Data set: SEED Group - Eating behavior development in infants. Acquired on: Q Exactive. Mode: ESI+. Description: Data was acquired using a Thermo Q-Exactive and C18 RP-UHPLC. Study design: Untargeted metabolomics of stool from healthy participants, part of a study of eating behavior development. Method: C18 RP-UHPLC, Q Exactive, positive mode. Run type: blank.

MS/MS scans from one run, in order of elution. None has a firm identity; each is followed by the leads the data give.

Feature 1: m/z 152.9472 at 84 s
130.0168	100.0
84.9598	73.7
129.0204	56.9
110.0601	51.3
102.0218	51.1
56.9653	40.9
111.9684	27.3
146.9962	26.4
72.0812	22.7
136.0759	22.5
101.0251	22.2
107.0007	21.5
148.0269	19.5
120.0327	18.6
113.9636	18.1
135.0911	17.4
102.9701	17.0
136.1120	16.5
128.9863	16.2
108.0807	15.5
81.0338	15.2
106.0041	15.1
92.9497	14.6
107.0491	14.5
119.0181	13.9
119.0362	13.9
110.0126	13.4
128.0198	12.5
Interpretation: No confident formula. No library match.

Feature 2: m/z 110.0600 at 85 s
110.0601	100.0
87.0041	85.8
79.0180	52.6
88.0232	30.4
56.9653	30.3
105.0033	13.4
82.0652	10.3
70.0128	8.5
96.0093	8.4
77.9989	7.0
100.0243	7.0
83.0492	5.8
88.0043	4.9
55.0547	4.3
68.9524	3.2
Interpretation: The ion is C6H8NO+. Possibly formed in the source.

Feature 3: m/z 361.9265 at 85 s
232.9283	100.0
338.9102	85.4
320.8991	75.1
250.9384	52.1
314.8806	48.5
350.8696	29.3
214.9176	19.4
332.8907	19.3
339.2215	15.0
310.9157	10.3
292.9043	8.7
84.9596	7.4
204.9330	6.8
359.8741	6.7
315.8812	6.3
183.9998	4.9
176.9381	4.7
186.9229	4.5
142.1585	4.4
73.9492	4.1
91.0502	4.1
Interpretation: Likely inorganic or metal-containing ion.

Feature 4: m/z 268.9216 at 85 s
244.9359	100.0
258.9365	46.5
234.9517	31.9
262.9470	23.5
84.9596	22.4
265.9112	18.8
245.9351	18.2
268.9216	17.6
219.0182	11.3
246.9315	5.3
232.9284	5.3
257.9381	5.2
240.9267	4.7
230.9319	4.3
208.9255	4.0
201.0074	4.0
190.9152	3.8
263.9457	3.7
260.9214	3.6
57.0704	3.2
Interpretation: Likely inorganic or metal-containing ion.

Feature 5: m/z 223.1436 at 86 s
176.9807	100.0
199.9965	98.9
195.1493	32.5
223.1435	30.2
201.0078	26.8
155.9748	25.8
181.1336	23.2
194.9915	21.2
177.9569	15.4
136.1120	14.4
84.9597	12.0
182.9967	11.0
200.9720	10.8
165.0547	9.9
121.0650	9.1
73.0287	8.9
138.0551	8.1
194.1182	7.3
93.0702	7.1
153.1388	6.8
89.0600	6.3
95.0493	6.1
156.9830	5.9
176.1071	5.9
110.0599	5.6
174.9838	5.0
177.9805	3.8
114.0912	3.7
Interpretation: Best ion formula, uncertain: C12H19N2O2+. This spectrum alone may not be enough to confirm it. Some main peaks are unassigned, so the spectrum may be mixed.

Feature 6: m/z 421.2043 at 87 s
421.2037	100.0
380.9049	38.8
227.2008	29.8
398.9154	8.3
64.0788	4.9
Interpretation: The ion is C17H34NaO10+. This ion alone may not settle the call.

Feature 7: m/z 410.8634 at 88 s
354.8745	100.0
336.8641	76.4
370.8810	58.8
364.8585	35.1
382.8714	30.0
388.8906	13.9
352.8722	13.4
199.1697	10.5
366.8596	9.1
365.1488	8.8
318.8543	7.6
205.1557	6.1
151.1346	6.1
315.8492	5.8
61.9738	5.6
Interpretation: Likely inorganic or metal-containing ion.

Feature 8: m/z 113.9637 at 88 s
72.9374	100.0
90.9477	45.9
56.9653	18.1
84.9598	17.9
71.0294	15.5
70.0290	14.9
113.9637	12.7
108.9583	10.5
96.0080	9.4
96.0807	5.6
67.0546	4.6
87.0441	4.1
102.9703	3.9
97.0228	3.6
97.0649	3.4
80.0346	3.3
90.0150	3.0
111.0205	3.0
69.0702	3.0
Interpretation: Probably not a sample metabolite as such: iron adduct ion, FeC2H4NO+.

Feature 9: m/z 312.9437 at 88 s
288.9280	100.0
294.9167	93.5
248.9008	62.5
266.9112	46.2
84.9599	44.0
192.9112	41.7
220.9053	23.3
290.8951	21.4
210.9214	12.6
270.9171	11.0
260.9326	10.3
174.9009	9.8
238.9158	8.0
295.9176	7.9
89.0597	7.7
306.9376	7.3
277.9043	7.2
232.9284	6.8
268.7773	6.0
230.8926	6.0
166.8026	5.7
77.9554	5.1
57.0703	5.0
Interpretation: Likely inorganic or metal-containing ion.

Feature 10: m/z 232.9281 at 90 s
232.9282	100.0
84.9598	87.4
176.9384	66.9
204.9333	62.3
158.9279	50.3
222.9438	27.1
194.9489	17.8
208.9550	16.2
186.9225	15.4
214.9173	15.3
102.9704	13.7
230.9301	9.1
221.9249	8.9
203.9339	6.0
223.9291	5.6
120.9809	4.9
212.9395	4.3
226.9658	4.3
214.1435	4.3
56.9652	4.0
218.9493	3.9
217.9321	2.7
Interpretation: Likely inorganic or metal-containing ion.

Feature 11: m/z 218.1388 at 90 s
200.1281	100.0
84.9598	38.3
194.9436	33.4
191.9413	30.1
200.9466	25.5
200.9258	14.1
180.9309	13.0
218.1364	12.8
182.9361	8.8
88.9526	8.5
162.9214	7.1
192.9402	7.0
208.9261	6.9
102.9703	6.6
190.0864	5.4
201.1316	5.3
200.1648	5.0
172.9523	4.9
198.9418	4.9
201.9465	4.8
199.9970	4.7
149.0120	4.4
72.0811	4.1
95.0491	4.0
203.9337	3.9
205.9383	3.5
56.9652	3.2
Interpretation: Best ion formula, uncertain: C10H20NO4+.

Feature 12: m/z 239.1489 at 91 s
89.0597	100.0 <C4H9O2+>
133.0859	38.4 <C6H13O3+>
84.9598	21.9
234.9617	17.3
216.9506	15.5
195.1226	6.7 <C8H19O5+ (C2H4O lost)>
239.1479	5.1 <precursor>
107.0700	3.2
151.0967	3.0
Interpretation: Likely pentaethylene glycol, OCCOCCOCCOCCOCCO (C10H22O6, [M+H]+). Class: Organooxygen compounds.
Candidates for C10H22O6 [M+H]+, with the chance of each: pentaethylene glycol, OCCOCCOCCOCCOCCO, p=0.87; not listed, p=0.13

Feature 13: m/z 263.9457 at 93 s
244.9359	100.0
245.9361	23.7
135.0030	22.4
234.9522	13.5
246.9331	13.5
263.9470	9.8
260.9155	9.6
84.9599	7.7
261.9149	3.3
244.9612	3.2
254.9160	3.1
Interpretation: Likely inorganic or metal-containing ion.

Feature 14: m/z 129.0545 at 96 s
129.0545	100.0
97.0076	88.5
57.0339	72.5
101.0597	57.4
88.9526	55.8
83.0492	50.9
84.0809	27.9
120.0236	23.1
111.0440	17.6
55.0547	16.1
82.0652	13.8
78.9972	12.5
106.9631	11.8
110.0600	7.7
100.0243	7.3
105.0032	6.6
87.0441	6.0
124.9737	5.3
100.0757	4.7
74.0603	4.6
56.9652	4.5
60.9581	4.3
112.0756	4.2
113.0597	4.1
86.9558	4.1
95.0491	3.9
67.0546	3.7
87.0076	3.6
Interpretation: Mass differences fit H2O to 111.0440, CO to 101.0597, CH2O2 to 83.0492, C2H2O3 to 55.0547. Fragments with one fitting formula: 111.0440 C6H7O2+, 101.0597 C5H9O2+, 87.0441 C4H7O2+, 83.0492 C5H7O+, 57.0339 C3H5O+, 55.0547 C4H7+. No confident formula. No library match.

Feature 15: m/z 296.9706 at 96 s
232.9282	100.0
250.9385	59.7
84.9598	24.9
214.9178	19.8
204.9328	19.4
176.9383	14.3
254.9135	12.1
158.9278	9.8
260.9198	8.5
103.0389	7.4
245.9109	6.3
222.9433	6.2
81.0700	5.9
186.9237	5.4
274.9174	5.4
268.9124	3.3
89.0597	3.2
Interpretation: Likely inorganic or metal-containing ion.
